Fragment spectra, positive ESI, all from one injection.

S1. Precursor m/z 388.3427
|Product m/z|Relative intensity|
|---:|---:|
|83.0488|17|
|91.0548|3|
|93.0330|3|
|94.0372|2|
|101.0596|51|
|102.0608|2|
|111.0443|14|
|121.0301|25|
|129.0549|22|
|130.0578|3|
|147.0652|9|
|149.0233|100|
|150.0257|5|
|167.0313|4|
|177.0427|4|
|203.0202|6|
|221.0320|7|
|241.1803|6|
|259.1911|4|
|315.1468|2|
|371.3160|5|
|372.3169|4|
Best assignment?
Ion formula probably C22H46NO4+. This spectrum alone may not be enough to confirm it. RT = 283 s

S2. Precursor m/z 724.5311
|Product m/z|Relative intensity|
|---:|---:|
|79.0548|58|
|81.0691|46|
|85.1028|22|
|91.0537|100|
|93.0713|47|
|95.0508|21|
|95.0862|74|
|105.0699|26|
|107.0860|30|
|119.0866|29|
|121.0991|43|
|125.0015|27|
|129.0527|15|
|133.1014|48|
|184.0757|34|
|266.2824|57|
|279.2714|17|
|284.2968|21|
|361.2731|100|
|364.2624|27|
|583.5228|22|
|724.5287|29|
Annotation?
Ion C41H75NO7P+, likely [M+H]+ of C41H74NO7P; structure open. Class: Glycerophospholipids. RT = 312 s.
Peak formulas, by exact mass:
724.5287: precursor
583.5228: C36H72O3P+
361.2731: C23H37O3+
284.2968: C18H38NO+
266.2824: C18H36N+
184.0757: C12H10NO+
133.1014: C10H13+
119.0866: C9H11+
107.0860: C8H11+
105.0699: C8H9+
95.0862: C7H11+
93.0713: C7H9+
91.0537: C7H7+
81.0691: C6H9+
79.0548: C6H7+

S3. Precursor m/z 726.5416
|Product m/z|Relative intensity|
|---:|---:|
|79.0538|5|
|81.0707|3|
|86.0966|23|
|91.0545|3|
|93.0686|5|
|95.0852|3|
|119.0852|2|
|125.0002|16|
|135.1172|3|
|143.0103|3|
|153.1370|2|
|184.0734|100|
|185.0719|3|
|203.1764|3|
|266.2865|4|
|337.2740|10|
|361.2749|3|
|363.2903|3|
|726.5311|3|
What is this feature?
Ion formula probably C41H77NO7P+. This spectrum alone may not be enough to confirm it. RT = 329 s.
Peak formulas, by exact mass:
337.2740: C21H37O3+
184.0734: C5H15NO4P+
125.0002: C2H6O4P+
93.0686: C7H9+
86.0966: C5H12N+
79.0538: C6H7+

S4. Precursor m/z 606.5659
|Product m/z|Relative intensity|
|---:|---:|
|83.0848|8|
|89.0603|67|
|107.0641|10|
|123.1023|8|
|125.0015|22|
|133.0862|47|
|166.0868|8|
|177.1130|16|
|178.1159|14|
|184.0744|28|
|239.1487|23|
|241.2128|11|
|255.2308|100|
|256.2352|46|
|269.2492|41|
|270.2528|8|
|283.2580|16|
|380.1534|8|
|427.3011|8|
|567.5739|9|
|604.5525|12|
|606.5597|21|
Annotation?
Unassigned. RT = 341 s

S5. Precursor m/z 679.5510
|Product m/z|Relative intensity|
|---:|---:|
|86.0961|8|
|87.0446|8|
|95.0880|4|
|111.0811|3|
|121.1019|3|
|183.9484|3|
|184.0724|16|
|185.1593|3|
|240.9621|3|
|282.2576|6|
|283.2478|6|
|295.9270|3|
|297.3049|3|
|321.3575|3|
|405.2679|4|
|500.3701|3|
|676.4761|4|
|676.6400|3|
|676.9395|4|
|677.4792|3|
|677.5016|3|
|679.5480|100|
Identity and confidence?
No confident match or formula. RT = 343 s

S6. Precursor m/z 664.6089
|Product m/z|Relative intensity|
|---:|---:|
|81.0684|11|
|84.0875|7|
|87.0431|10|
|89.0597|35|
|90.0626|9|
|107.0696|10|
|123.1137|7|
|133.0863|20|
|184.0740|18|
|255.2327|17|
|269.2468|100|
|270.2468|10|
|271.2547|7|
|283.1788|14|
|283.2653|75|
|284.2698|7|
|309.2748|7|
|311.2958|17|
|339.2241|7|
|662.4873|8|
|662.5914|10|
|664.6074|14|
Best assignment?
Unassigned. RT = 344 s

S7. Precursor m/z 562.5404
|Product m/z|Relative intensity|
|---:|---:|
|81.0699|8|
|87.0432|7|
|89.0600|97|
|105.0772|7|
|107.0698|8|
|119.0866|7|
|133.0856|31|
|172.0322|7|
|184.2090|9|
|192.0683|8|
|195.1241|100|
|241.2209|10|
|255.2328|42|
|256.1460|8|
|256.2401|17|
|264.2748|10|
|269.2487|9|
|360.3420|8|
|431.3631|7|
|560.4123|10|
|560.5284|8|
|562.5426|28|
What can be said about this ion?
No annotation. RT = 346 s

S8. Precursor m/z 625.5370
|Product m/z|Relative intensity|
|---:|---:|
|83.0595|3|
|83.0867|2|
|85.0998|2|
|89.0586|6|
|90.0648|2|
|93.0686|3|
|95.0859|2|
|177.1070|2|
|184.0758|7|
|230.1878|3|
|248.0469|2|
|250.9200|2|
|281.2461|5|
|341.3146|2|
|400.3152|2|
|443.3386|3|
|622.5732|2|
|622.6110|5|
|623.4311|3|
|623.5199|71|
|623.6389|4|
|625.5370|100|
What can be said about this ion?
Likely inorganic or metal-containing ion. This scan alone may not settle the call. RT = 348 s

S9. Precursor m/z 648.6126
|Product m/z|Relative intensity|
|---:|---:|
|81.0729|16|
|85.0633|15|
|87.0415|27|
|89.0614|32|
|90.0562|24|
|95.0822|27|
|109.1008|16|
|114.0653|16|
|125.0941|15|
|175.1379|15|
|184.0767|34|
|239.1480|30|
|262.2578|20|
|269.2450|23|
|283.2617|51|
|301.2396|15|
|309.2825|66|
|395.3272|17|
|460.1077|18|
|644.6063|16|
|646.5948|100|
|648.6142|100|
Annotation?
Not annotated. RT = 351 s

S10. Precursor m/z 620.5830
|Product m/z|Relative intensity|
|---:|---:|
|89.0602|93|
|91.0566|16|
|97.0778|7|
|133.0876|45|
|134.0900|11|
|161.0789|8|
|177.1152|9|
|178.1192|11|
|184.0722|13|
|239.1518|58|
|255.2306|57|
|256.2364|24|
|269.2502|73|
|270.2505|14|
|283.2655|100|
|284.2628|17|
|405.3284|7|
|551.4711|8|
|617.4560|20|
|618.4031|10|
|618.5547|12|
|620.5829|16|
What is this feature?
No confident match or formula. RT = 353 s

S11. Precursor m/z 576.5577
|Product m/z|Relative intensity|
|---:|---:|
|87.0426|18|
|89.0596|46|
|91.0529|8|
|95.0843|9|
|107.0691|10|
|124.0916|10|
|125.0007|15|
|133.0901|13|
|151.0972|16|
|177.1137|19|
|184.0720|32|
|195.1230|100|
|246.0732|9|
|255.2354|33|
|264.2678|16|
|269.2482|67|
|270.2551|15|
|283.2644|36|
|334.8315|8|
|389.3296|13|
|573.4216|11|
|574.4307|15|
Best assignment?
Unassigned. RT = 355 s

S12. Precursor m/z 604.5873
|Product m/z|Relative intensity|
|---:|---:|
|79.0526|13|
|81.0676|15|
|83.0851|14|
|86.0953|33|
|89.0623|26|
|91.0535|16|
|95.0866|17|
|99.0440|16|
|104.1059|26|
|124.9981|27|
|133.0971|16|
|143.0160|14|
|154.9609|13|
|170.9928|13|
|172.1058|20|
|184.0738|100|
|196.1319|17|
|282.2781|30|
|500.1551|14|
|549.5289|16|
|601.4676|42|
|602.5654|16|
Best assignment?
Unassigned. RT = 358 s

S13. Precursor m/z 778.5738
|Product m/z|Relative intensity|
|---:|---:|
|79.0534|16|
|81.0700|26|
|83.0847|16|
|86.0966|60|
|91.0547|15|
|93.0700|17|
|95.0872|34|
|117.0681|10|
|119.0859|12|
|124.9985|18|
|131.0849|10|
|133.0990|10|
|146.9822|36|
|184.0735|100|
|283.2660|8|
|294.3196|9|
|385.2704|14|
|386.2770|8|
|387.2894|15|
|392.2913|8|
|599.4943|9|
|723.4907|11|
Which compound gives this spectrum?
Ion formula probably C45H81NO7P+. Class: Glycerophospholipids. RT = 359 s.
Peak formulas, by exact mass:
387.2894: C25H39O3+
184.0735: C5H15NO4P+
131.0849: C10H11+
124.9985: C2H6O4P+
119.0859: C9H11+
117.0681: C9H9+
93.0700: C7H9+
91.0547: C7H7+
86.0966: C5H12N+
83.0847: C6H11+
81.0700: C6H9+
79.0534: C6H7+

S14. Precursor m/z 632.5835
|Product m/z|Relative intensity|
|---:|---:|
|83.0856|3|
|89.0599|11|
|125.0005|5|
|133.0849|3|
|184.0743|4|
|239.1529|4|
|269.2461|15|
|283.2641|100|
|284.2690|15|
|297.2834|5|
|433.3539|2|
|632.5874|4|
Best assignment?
Ion formula probably C37H78NO6+. RT = 364 s.
Candidates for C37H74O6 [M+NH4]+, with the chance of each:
CCCCCCCCCCCCCCCC(=O)OCCOCCOCCOCCOCCCCCCCCCCCCC 27%
none of these 73%
Peak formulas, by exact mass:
632.5874: precursor
283.2641: C18H35O2+
269.2461: C17H33O2+

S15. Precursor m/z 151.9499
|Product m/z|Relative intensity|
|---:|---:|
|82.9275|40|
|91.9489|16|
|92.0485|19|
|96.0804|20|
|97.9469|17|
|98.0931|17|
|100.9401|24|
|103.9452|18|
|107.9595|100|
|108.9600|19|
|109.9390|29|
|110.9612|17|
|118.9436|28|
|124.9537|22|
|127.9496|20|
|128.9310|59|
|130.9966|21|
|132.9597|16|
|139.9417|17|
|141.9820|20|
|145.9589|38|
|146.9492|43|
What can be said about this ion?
Precursor loses C2H2O to 109.9390, CO2 to 107.9595, CH4S to 103.9452. RT = 376 s

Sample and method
Mass spectrometer: maXis
Run type: pooled QC
Data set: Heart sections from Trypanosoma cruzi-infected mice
